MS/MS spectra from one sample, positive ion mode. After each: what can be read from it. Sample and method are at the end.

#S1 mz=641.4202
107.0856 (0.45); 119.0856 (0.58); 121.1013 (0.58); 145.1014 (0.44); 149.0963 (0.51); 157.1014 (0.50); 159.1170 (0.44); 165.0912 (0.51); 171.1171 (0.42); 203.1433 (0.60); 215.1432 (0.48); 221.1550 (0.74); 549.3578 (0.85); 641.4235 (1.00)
Low-mass fragments fit 171.1171 C13H15+, 165.0912 C10H13O2+, 159.1170 C12H15+, 149.0963 C10H13O+, 121.1013 C9H13+, 119.0856 C9H11+, 107.0856 C8H11+. Retention time: 649 s.

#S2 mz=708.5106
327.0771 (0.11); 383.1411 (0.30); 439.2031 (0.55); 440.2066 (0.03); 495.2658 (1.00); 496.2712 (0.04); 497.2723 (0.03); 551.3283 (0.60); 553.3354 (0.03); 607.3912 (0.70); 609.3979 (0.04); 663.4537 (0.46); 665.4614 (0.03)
Unassigned. Retention time: 688 s.

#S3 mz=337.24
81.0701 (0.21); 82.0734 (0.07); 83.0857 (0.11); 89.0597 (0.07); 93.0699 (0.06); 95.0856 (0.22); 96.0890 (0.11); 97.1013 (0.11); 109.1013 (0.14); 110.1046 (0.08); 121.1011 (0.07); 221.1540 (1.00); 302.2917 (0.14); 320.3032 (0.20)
Low-mass fragments fit 121.1011 C9H13+, 109.1013 C8H13+, 97.1013 C7H13+, 95.0856 C7H11+, 93.0699 C7H9+, 89.0597 C4H9O2+, 83.0857 C6H11+, 81.0701 C6H9+. Retention time: 654 s.

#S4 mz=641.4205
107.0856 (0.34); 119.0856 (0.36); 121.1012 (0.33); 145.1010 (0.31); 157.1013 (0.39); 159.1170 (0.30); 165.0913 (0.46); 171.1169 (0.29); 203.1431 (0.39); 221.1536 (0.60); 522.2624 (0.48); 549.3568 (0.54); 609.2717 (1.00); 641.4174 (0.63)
Low-mass fragments fit 171.1169 C13H15+, 165.0913 C10H13O2+, 159.1170 C12H15+, 121.1012 C9H13+, 119.0856 C9H11+, 107.0856 C8H11+. Retention time: 665 s.

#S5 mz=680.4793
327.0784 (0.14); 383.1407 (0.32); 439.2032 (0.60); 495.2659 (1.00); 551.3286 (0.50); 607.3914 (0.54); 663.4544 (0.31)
No confident match or formula. Retention time: 686 s.

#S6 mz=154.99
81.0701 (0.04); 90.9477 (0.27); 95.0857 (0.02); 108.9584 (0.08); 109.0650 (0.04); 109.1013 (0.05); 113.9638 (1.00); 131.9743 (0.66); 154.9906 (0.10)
Likely iron adduct ion: FeC4H7N2O+. Retention time: 647 s.

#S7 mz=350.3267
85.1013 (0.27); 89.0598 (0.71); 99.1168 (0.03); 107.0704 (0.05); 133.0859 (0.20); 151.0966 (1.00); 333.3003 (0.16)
Low-mass fragments fit 151.0966 C6H15O4+, 89.0598 C4H9O2+, 85.1013 C6H13+. Possible markers: 89.0598 (polyethylene glycol unit). Retention time: 656 s.

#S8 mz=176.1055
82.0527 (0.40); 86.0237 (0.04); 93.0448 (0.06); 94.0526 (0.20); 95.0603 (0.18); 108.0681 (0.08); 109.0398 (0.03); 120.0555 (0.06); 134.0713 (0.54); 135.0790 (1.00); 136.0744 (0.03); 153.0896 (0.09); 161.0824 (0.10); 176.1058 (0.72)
Low-mass fragments fit 161.0824 C8H9N4+, 134.0713 C7H8N3+, 120.0555 C6H6N3+. Retention time: 712 s.

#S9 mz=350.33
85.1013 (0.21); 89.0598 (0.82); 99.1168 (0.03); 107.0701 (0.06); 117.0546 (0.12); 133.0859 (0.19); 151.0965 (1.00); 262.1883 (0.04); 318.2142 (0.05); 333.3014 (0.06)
Low-mass fragments fit 117.0546 C5H9O3+, 107.0701 C4H11O3+, 89.0598 C4H9O2+, 85.1013 C6H13+. Possible markers: 89.0598 (polyethylene glycol unit). Retention time: 661 s.

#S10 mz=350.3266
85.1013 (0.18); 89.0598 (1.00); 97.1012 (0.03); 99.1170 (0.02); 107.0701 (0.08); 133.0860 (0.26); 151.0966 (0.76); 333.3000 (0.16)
Low-mass fragments fit 151.0966 C6H15O4+, 107.0701 C4H11O3+, 89.0598 C4H9O2+, 85.1013 C6H13+. Possible markers: 89.0598 (polyethylene glycol unit). Retention time: 668 s.

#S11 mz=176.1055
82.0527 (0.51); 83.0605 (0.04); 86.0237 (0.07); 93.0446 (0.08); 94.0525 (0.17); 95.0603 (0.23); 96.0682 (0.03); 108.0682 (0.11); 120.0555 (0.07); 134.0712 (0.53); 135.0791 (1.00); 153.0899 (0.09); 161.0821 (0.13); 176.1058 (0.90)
Low-mass fragments fit 161.0821 C8H9N4+, 134.0712 C7H8N3+, 120.0555 C6H6N3+. Retention time: 721 s.

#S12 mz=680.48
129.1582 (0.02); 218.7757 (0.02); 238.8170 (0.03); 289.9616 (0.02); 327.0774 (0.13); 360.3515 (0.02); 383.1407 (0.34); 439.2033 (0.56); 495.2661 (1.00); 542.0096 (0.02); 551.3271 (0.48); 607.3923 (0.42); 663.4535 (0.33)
No confident match or formula. Retention time: 695 s.

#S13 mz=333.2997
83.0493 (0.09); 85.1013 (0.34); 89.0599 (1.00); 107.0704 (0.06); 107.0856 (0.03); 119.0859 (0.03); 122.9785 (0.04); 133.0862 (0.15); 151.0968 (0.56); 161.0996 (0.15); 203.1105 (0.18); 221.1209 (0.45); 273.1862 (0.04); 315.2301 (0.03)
Low-mass fragments fit 151.0968 C6H15O4+, 107.0704 C4H11O3+, 89.0599 C4H9O2+, 85.1013 C6H13+, 83.0493 C5H7O+. Possible markers: 89.0599 (polyethylene glycol unit). Retention time: 657 s.

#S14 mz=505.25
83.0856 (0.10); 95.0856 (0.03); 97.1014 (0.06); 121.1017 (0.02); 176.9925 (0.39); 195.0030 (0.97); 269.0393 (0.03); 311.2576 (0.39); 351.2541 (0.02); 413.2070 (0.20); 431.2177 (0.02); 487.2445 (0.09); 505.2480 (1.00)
Low-mass fragments fit 97.1014 C7H13+, 83.0856 C6H11+. Retention time: 644 s.

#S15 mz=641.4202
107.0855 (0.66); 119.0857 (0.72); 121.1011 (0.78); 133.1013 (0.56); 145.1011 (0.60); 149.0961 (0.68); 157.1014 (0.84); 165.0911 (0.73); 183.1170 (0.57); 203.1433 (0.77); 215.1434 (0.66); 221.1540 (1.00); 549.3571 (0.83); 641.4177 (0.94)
Low-mass fragments fit 149.0961 C10H13O+, 121.1011 C9H13+, 119.0857 C9H11+, 107.0855 C8H11+. Retention time: 660 s.

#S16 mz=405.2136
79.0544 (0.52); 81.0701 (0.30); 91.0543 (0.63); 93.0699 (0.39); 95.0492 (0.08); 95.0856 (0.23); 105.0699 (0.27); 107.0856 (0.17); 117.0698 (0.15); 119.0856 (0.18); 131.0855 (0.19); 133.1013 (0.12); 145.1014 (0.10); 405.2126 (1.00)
Low-mass fragments fit 131.0855 C10H11+, 119.0856 C9H11+, 117.0698 C9H9+, 107.0856 C8H11+, 105.0699 C8H9+, 95.0856 C7H11+, 95.0492 C6H7O+, 93.0699 C7H9+, 91.0543 C7H7+, 81.0701 C6H9+, 79.0544 C6H7+. Possible markers: 91.0543 (benzyl or tropylium). Retention time: 646 s.

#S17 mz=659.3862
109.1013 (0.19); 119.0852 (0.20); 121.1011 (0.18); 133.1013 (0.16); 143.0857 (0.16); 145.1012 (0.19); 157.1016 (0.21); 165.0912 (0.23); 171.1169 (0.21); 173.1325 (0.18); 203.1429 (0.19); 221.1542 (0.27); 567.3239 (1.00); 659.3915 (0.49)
Low-mass fragments fit 173.1325 C13H17+, 171.1169 C13H15+, 165.0912 C10H13O2+, 143.0857 C11H11+, 121.1011 C9H13+, 119.0852 C9H11+, 109.1013 C8H13+. Retention time: 647 s.

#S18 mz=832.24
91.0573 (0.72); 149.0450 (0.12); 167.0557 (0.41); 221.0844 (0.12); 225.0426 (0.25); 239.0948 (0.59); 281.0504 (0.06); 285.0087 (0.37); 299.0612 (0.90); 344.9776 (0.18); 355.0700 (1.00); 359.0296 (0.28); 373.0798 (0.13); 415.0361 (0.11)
Likely siloxane background ion. Retention time: 693 s.

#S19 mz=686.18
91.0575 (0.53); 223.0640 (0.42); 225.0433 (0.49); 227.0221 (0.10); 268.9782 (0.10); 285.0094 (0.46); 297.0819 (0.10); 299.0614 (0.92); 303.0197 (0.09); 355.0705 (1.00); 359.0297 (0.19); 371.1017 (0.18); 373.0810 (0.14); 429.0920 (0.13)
Likely siloxane background ion. Retention time: 673 s.

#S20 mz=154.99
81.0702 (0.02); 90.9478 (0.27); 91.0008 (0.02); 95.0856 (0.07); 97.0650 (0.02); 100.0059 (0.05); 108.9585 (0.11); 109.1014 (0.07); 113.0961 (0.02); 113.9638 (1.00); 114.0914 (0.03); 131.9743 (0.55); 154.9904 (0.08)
Likely iron adduct ion: FeC4H7N2O+. Retention time: 653 s.

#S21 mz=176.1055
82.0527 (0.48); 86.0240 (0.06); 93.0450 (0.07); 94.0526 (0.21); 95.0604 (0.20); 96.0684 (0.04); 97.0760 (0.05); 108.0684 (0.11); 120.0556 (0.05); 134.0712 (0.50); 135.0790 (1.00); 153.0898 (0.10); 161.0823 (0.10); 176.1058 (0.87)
Low-mass fragments fit 161.0823 C8H9N4+, 134.0712 C7H8N3+, 120.0556 C6H6N3+. Retention time: 705 s.

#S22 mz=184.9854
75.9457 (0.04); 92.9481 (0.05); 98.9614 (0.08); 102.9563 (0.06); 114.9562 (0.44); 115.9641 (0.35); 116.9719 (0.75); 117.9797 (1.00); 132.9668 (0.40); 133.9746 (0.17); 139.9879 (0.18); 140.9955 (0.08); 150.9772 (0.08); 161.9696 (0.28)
Likely inorganic or metal-containing ion. Retention time: 722 s.

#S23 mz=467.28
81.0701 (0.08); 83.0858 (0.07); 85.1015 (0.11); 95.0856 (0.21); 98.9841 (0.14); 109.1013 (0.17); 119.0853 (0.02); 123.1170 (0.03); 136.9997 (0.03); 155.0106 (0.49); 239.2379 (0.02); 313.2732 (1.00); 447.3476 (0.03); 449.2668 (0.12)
Low-mass fragments fit 109.1013 C8H13+, 95.0856 C7H11+, 85.1015 C6H13+, 83.0858 C6H11+, 81.0701 C6H9+. Retention time: 654 s.

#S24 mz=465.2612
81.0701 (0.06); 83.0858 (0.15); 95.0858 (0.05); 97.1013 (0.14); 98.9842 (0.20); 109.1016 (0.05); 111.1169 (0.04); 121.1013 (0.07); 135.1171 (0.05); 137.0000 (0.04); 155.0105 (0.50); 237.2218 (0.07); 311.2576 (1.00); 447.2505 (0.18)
Low-mass fragments fit 135.1171 C10H15+, 121.1013 C9H13+, 97.1013 C7H13+, 83.0858 C6H11+, 81.0701 C6H9+. Retention time: 644 s.

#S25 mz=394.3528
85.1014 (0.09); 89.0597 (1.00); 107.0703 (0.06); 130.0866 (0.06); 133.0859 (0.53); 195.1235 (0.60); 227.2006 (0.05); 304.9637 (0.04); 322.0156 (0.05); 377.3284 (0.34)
Low-mass fragments fit 130.0866 C6H12NO2+, 107.0703 C4H11O3+, 89.0597 C4H9O2+, 85.1014 C6H13+. Possible markers: 89.0597 (polyethylene glycol unit). Retention time: 669 s.

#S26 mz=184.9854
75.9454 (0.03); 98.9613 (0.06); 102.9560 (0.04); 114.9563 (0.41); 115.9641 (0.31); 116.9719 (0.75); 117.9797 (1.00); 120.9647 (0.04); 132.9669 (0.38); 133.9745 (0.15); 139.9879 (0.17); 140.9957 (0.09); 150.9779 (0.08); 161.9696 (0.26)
Likely inorganic or metal-containing ion. Retention time: 716 s.

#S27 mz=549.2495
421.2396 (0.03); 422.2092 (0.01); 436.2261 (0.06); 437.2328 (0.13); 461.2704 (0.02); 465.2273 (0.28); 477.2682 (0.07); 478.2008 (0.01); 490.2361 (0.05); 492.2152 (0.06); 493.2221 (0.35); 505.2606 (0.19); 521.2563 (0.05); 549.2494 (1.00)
Not annotated. Retention time: 709 s.

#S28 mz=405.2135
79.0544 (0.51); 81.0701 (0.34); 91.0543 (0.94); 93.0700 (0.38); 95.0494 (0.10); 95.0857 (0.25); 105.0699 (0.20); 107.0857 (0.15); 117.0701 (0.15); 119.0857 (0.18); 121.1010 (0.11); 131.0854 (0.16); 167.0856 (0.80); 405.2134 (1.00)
Low-mass fragments fit 131.0854 C10H11+, 121.1010 C9H13+, 119.0857 C9H11+, 117.0701 C9H9+, 107.0857 C8H11+, 105.0699 C8H9+, 95.0857 C7H11+, 95.0494 C6H7O+, 93.0700 C7H9+, 91.0543 C7H7+, 81.0701 C6H9+, 79.0544 C6H7+. Possible markers: 91.0543 (benzyl or tropylium). Retention time: 658 s.

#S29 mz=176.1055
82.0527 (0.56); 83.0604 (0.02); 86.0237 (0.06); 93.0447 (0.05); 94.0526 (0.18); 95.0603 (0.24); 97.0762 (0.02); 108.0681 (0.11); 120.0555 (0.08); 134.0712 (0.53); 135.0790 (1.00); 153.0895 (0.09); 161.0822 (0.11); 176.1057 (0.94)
Low-mass fragments fit 161.0822 C8H9N4+, 134.0712 C7H8N3+, 120.0555 C6H6N3+. Retention time: 693 s.

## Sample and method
Source given for the study: environmental samples
Acquired on: Q Exactive
Study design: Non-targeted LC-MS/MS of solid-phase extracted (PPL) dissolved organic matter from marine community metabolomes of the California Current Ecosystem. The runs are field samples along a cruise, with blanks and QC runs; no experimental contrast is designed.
This injection: method: C18 reverse phase, positive ESI, Q Exactive; material: seawater dissolved organic matter; extract: PPL solid-phase extraction, methanol elution; latitude and longitude as deposited: 34.85 N, 121.60 W
Dataset: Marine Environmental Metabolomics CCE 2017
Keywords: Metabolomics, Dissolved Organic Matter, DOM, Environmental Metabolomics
